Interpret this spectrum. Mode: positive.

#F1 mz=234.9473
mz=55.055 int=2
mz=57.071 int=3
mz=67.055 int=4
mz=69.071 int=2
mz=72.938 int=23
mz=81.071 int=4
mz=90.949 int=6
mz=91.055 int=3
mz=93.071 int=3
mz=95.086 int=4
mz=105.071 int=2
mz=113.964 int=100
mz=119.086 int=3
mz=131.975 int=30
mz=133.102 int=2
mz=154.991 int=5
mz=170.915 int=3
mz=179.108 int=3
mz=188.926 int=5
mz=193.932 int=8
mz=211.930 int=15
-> Reads as inorganic or metal-containing ion. This scan alone may not settle the call. Retention time: 1.9 min.

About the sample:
Acquired on: Q Exactive Plus
Study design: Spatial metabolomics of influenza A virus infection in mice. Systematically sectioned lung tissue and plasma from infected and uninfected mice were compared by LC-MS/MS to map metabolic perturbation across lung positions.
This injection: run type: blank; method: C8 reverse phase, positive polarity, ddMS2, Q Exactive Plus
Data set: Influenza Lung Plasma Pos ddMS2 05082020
